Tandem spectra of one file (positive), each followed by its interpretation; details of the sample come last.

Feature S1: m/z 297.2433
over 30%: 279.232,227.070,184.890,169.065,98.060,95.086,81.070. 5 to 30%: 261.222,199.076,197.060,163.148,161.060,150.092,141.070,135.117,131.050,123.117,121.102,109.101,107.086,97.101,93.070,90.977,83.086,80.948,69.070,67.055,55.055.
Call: Composition C18H33O3+; not identified further. RT 4.7 min.

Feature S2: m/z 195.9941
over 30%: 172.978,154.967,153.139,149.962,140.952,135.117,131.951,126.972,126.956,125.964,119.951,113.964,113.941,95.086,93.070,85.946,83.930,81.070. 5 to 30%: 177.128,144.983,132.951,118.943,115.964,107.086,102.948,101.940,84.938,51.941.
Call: Reads as inorganic or metal-containing ion. (p = 0.80). RT 4.7 min.

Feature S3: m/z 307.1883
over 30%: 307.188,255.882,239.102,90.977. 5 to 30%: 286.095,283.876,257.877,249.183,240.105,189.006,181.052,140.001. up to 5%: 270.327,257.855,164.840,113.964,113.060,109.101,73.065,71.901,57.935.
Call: Composition C16H28NaO4+; not identified further. This ion alone may not settle the call. Much of the strong signal is not assigned to this ion. RT 4.7 min.

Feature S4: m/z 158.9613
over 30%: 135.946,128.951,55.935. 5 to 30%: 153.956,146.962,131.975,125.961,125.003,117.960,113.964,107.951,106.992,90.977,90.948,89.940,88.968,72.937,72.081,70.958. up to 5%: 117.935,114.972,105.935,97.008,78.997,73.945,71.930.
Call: Reads as inorganic or metal-containing ion. (p = 0.80). RT 4.7 min.

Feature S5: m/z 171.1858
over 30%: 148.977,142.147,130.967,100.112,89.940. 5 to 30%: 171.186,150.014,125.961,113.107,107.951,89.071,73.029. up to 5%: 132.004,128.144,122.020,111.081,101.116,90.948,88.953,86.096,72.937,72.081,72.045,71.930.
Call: Composition C10H23N2+; not identified further. A better scan would help confirm this. Much of the strong signal is not assigned to this ion. RT 4.7 min.

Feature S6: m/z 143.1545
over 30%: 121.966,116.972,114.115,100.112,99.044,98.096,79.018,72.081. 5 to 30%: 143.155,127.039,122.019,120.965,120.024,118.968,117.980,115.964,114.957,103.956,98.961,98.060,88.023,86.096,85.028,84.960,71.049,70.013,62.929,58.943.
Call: C8H19N2+; most likely C8H18N2 as [M+H]+. No structure assigned. Much of the strong signal is not assigned to this ion. RT 4.7 min.

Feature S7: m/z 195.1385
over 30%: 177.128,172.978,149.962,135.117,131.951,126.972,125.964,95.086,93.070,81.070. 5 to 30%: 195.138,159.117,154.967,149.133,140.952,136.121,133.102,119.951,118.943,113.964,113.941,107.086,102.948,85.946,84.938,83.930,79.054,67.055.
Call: C12H19O2+; most likely C12H18O2 as [M+H]+. No structure assigned. RT 4.7 min.

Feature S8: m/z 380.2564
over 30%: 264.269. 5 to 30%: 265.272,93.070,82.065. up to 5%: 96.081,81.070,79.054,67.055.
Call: Probably SPBP 18:1;O2, C18H38NO5P, as [M+H]+. Much of the strong signal is not assigned to this ion. RT 4.7 min.

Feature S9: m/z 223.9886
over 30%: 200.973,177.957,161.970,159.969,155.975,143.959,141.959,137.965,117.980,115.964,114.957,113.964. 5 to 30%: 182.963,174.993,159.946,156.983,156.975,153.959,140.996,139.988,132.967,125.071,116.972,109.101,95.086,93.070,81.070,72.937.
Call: Reads as inorganic or metal-containing ion. (p = 0.80). RT 4.7 min.

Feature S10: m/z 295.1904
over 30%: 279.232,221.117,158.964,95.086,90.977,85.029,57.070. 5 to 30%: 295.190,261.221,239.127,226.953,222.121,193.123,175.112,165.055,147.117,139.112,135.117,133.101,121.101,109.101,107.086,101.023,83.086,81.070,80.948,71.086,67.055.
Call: Best ion formula, uncertain: C17H27O4+. (p = 0.75). RT 4.7 min.
Peak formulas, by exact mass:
  57.070: C4H9+
  67.055: C5H7+
  71.086: C5H11+
  81.070: C6H9+
  83.086: C6H11+
  85.029: C4H5O2+
  95.086: C7H11+
  101.023: C4H5O3+
  107.086: C8H11+
  109.101: C8H13+
  121.101: C9H13+
  133.101: C10H13+
  135.117: C10H15+
  139.112: C9H15O+
  147.117: C11H15+
  165.055: C9H9O3+
  175.112: C12H15O+
  193.123: C12H17O2+
  221.117: C13H17O3+
  239.127: C13H19O4+
  295.190: C17H27O4+ (precursor)

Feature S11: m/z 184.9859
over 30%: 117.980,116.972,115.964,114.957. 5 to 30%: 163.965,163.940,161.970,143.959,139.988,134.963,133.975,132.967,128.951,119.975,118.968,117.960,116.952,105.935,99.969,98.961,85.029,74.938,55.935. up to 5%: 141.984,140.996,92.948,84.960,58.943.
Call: Reads as inorganic or metal-containing ion. (p = 0.80). RT 4.7 min.

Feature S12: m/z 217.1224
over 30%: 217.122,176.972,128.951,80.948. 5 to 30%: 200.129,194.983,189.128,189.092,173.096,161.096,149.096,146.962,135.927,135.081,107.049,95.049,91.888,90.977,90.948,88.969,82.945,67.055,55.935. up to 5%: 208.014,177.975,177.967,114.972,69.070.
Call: Composition C14H17O2+; not identified further. A better scan would help confirm this. Much of the strong signal is not assigned to this ion. RT 4.8 min.

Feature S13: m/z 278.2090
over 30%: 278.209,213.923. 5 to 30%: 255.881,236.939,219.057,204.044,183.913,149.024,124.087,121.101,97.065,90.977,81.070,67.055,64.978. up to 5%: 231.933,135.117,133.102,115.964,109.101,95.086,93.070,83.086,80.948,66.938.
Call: Composition C15H29NNaO2+; not identified further. This ion alone may not settle the call. RT 4.8 min.

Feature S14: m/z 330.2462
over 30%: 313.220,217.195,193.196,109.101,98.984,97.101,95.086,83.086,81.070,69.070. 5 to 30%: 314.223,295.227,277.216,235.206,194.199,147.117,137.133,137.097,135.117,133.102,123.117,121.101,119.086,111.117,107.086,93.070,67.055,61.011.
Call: Losses from the precursor: NH3 to 313.220. Fragments with one fitting formula: 137.133 C10H17+, 123.117 C9H15+, 121.101 C9H13+, 119.086 C9H11+, 111.117 C8H15+, 109.101 C8H13+, 107.086 C8H11+, 97.101 C7H13+, 95.086 C7H11+, 93.070 C7H9+, 83.086 C6H11+, 81.070 C6H9+, 69.070 C5H9+, 67.055 C5H7+. No formula scored well. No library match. RT 4.8 min.

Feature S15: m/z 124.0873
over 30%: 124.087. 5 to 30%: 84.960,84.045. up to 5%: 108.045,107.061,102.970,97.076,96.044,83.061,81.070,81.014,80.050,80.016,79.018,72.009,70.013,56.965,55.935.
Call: Best ion formula, uncertain: C6H10N3+. This spectrum alone may not be enough to confirm it. RT 4.8 min.

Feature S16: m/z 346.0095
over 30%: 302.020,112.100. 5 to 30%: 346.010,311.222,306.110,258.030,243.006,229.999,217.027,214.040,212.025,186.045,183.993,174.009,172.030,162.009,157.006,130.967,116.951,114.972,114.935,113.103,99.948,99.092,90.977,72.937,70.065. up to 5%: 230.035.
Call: Likely iron adduct ion: FeC10H14N2O8+. A better scan would help confirm this. (p = 0.70). RT 4.8 min.

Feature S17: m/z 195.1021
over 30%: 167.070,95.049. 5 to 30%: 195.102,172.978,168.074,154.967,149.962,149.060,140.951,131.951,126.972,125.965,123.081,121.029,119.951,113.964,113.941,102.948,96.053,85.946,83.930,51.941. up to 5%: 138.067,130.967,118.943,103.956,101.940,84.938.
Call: C11H15O3+; most likely C11H14O3 as [M+H]+. No structure assigned. (p = 0.81). RT 4.8 min.
Peak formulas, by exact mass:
  95.049: C6H7O+
  121.029: C7H5O2+
  123.081: C8H11O+
  149.060: C9H9O2+
  167.070: C9H11O3+
  195.102: C11H15O3+ (precursor)

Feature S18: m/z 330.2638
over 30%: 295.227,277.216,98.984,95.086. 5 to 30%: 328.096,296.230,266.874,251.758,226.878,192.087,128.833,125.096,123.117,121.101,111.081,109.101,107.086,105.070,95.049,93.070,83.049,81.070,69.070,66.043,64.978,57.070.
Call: C18H36NO4+; most likely C18H32O4 as [M+NH4]+. No structure assigned. (p = 0.91). RT 4.8 min.
Peak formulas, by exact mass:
  57.070: C4H9+
  69.070: C5H9+
  81.070: C6H9+
  83.049: C5H7O+
  93.070: C7H9+
  95.049: C6H7O+
  95.086: C7H11+
  105.070: C8H9+
  107.086: C8H11+
  109.101: C8H13+
  111.081: C7H11O+
  121.101: C9H13+
  123.117: C9H15+
  125.096: C8H13O+
  277.216: C18H29O2+
  295.227: C18H31O3+

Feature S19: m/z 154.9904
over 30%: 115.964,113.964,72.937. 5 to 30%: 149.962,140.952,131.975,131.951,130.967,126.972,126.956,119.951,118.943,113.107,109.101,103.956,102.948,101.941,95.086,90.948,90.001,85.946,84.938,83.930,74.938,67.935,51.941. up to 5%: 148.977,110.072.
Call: Reads as inorganic or metal-containing ion. (p = 0.80). RT 4.9 min.

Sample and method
Organism or sample type: Homo sapiens
Acquired on: Q Exactive
Study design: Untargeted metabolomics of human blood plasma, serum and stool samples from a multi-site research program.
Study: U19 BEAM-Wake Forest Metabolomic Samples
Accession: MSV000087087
